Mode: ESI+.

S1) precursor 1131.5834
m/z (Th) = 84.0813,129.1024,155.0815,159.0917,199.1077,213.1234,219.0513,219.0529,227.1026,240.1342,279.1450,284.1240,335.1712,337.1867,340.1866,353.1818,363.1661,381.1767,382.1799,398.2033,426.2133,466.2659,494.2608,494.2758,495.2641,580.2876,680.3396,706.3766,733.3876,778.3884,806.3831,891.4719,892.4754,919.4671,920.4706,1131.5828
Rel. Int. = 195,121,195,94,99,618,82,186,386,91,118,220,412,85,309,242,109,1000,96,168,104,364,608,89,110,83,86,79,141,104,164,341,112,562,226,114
Fragments with one fitting formula: 159.0917 C10H11N2+, 155.0815 C7H11N2O2+, 84.0813 C5H10N+. Observed at 14.0 min.

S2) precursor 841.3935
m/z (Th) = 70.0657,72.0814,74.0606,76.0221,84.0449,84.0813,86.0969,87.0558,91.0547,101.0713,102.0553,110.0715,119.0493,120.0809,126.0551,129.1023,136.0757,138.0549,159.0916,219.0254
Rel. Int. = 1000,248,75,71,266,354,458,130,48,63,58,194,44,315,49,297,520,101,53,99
Fragments with one fitting formula: 138.0549 C7H8NO2+, 136.0757 C8H10NO+, 120.0809 C8H10N+, 110.0715 C5H8N3+, 102.0553 C4H8NO2+, 101.0713 C4H9N2O+, 87.0558 C3H7N2O+, 86.0969 C5H12N+, 84.0813 C5H10N+, 84.0449 C4H6NO+, 74.0606 C3H8NO+, 72.0814 C4H10N+, 70.0657 C4H8N+. Observed at 18.0 min.

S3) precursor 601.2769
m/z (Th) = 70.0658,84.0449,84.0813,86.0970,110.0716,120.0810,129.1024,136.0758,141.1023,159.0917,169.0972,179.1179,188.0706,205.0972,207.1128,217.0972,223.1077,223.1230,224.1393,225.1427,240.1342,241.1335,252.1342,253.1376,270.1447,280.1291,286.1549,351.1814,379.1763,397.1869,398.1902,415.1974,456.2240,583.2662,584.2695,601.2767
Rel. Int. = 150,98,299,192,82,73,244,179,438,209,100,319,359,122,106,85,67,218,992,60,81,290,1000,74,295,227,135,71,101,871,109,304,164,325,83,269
Fragments with one fitting formula: 169.0972 C8H13N2O2+, 159.0917 C10H11N2+, 141.1023 C7H13N2O+, 136.0758 C8H10NO+, 120.0810 C8H10N+, 110.0716 C5H8N3+, 86.0970 C5H12N+, 84.0813 C5H10N+, 84.0449 C4H6NO+, 70.0658 C4H8N+. Observed at 15.4 min.

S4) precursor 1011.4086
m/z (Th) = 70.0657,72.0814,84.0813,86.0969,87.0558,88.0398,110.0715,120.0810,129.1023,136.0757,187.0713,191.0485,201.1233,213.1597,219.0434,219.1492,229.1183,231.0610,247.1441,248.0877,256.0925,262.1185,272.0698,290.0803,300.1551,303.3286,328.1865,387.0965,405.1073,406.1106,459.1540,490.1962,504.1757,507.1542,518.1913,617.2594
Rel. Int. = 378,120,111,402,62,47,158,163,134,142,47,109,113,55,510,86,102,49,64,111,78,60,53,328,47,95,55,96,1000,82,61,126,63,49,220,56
Fragments with one fitting formula: 136.0757 C8H10NO+, 120.0810 C8H10N+, 110.0715 C5H8N3+, 87.0558 C3H7N2O+, 86.0969 C5H12N+, 84.0813 C5H10N+, 72.0814 C4H10N+, 70.0657 C4H8N+. Observed at 13.2 min.

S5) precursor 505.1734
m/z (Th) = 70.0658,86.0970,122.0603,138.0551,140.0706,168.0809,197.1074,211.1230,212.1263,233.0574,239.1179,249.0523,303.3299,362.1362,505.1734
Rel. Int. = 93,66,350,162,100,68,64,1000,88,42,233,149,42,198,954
Fragments with one fitting formula: 140.0706 C7H10NO2+, 138.0551 C7H8NO2+, 122.0603 C7H8NO+, 86.0970 C5H12N+, 70.0658 C4H8N+. Observed at 13.5 min.

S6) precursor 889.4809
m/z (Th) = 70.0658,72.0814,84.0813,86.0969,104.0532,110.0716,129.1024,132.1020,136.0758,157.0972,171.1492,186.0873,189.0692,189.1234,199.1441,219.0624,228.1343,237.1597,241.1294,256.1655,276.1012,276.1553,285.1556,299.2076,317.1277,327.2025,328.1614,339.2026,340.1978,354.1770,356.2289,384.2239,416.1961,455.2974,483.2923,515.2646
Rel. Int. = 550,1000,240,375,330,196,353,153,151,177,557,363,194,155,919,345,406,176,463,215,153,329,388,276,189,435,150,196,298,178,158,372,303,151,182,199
Fragments with one fitting formula: 157.0972 C7H13N2O2+, 136.0758 C8H10NO+, 132.1020 C6H14NO2+, 110.0716 C5H8N3+, 86.0969 C5H12N+, 84.0813 C5H10N+, 72.0814 C4H10N+, 70.0658 C4H8N+. Observed at 13.2 min.

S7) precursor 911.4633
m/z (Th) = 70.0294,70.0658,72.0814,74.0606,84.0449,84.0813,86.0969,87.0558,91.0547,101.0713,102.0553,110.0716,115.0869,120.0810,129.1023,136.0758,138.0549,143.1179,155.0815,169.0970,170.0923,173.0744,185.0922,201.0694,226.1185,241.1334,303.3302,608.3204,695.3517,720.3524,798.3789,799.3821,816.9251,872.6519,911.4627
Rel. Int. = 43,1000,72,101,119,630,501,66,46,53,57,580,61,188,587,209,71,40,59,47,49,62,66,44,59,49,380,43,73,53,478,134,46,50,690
Fragments with one fitting formula: 155.0815 C7H11N2O2+, 138.0549 C7H8NO2+, 136.0758 C8H10NO+, 120.0810 C8H10N+, 115.0869 C5H11N2O+, 110.0716 C5H8N3+, 102.0553 C4H8NO2+, 101.0713 C4H9N2O+, 87.0558 C3H7N2O+, 86.0969 C5H12N+, 84.0813 C5H10N+, 84.0449 C4H6NO+, 74.0606 C3H8NO+, 72.0814 C4H10N+, 70.0658 C4H8N+. Observed at 13.3 min.

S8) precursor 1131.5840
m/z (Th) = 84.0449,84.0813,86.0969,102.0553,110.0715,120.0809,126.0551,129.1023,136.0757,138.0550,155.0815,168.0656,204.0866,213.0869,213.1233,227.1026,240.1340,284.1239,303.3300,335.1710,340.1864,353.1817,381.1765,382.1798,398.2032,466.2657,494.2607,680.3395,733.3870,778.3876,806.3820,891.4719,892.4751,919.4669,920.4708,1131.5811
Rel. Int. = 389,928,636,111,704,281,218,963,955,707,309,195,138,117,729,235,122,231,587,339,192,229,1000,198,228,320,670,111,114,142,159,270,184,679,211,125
Fragments with one fitting formula: 168.0656 C8H10NO3+, 155.0815 C7H11N2O2+, 138.0550 C7H8NO2+, 136.0757 C8H10NO+, 126.0551 C6H8NO2+, 120.0809 C8H10N+, 110.0715 C5H8N3+, 102.0553 C4H8NO2+, 86.0969 C5H12N+, 84.0813 C5H10N+, 84.0449 C4H6NO+. Observed at 16.2 min.

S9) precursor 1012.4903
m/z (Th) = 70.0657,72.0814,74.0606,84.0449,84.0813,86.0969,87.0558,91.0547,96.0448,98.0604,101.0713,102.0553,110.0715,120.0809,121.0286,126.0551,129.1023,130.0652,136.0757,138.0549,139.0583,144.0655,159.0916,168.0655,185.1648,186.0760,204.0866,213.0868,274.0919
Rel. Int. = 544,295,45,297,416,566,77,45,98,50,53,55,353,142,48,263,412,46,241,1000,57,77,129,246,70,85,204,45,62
Fragments with one fitting formula: 144.0655 C6H10NO3+, 138.0549 C7H8NO2+, 136.0757 C8H10NO+, 126.0551 C6H8NO2+, 120.0809 C8H10N+, 110.0715 C5H8N3+, 102.0553 C4H8NO2+, 101.0713 C4H9N2O+, 98.0604 C5H8NO+, 96.0448 C5H6NO+, 87.0558 C3H7N2O+, 86.0969 C5H12N+, 84.0813 C5H10N+, 84.0449 C4H6NO+, 72.0814 C4H10N+, 70.0657 C4H8N+. Observed at 18.9 min.

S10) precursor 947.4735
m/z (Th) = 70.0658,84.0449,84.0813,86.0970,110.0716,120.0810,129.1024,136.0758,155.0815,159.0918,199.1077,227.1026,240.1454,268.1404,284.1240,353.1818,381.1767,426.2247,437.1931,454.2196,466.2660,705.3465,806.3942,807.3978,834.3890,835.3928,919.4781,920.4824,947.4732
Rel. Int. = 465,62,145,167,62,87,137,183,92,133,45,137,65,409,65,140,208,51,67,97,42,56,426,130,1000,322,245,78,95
Fragments with one fitting formula: 159.0918 C10H11N2+, 155.0815 C7H11N2O2+, 136.0758 C8H10NO+, 120.0810 C8H10N+, 110.0716 C5H8N3+, 86.0970 C5H12N+, 84.0813 C5H10N+, 84.0449 C4H6NO+, 70.0658 C4H8N+. Observed at 15.9 min.

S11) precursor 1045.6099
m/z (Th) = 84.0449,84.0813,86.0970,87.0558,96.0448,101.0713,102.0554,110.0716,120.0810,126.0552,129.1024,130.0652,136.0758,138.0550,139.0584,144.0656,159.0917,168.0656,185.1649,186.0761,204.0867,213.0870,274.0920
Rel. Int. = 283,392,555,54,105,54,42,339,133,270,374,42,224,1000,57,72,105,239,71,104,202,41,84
Fragments with one fitting formula: 168.0656 C8H10NO3+, 159.0917 C10H11N2+, 144.0656 C6H10NO3+, 138.0550 C7H8NO2+, 136.0758 C8H10NO+, 126.0552 C6H8NO2+, 120.0810 C8H10N+, 110.0716 C5H8N3+, 101.0713 C4H9N2O+, 96.0448 C5H6NO+, 87.0558 C3H7N2O+, 86.0970 C5H12N+, 84.0813 C5H10N+, 84.0449 C4H6NO+. Observed at 19.1 min.

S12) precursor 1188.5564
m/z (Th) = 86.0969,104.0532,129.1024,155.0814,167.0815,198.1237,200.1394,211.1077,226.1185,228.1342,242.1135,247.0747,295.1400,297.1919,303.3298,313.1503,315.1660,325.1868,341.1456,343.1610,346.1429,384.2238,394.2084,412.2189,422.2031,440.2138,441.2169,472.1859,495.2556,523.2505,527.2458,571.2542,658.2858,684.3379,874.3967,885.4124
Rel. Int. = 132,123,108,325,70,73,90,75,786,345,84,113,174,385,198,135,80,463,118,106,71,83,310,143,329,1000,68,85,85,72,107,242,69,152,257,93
Fragments with one fitting formula: 167.0815 C8H11N2O2+, 86.0969 C5H12N+. Observed at 13.2 min.

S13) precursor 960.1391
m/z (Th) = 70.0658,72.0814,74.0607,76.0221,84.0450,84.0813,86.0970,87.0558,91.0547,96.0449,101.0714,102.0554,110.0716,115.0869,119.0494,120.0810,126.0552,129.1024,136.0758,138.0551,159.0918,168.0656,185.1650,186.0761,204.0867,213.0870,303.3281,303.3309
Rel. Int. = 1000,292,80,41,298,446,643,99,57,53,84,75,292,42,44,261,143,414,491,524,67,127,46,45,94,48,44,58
Fragments with one fitting formula: 168.0656 C8H10NO3+, 159.0918 C10H11N2+, 138.0551 C7H8NO2+, 136.0758 C8H10NO+, 126.0552 C6H8NO2+, 120.0810 C8H10N+, 110.0716 C5H8N3+, 102.0554 C4H8NO2+, 101.0714 C4H9N2O+, 96.0449 C5H6NO+, 91.0547 C7H7+, 87.0558 C3H7N2O+, 86.0970 C5H12N+, 84.0813 C5H10N+, 84.0450 C4H6NO+, 74.0607 C3H8NO+, 72.0814 C4H10N+, 70.0658 C4H8N+. Observed at 18.1 min.

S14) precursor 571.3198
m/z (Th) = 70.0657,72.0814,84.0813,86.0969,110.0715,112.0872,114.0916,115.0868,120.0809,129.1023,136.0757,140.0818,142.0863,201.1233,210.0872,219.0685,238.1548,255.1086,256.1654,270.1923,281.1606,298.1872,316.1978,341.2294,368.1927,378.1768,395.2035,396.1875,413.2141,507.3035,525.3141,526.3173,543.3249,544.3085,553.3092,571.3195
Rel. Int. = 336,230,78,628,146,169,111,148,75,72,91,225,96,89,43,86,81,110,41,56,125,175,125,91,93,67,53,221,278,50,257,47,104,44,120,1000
Fragments with one fitting formula: 142.0863 C7H12NO2+, 140.0818 C6H10N3O+, 136.0757 C8H10NO+, 120.0809 C8H10N+, 115.0868 C5H11N2O+, 114.0916 C6H12NO+, 112.0872 C5H10N3+, 110.0715 C5H8N3+, 86.0969 C5H12N+, 84.0813 C5H10N+, 72.0814 C4H10N+, 70.0657 C4H8N+. Observed at 13.1 min.

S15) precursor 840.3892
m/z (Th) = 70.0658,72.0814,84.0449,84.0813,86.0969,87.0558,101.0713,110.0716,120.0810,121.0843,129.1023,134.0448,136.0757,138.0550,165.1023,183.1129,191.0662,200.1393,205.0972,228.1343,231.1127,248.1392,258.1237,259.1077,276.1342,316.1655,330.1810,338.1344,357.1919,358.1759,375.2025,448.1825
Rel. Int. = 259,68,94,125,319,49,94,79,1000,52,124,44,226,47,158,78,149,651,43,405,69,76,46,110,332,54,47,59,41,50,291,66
Fragments with one fitting formula: 165.1023 C9H13N2O+, 136.0757 C8H10NO+, 120.0810 C8H10N+, 110.0716 C5H8N3+, 101.0713 C4H9N2O+, 86.0969 C5H12N+, 84.0813 C5H10N+, 84.0449 C4H6NO+, 72.0814 C4H10N+, 70.0658 C4H8N+. Observed at 16.4 min.

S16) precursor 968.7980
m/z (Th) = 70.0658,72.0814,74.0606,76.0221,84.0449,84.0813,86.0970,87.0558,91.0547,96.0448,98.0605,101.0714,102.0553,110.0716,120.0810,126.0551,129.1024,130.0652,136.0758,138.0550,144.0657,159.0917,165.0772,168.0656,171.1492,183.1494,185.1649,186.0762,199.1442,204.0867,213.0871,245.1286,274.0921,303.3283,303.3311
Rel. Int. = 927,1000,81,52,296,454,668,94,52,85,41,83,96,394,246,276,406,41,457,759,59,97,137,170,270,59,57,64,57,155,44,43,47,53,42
Fragments with one fitting formula: 171.1492 C9H19N2O+, 168.0656 C8H10NO3+, 165.0772 C7H9N4O+, 159.0917 C10H11N2+, 144.0657 C6H10NO3+, 138.0550 C7H8NO2+, 136.0758 C8H10NO+, 126.0551 C6H8NO2+, 120.0810 C8H10N+, 110.0716 C5H8N3+, 102.0553 C4H8NO2+, 101.0714 C4H9N2O+, 96.0448 C5H6NO+, 91.0547 C7H7+, 87.0558 C3H7N2O+, 86.0970 C5H12N+, 84.0813 C5H10N+, 84.0449 C4H6NO+, 74.0606 C3H8NO+, 72.0814 C4H10N+, 70.0658 C4H8N+. Observed at 18.5 min.

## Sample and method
Species: Vipera
MS platform: Q Exactive HF
Preparation in this study: Venom samples analysed native or reduced with TCEP; top-down LC-MS/MS on Q Exactive HF.
This injection: material: venom; treatment: reduced with TCEP
Title: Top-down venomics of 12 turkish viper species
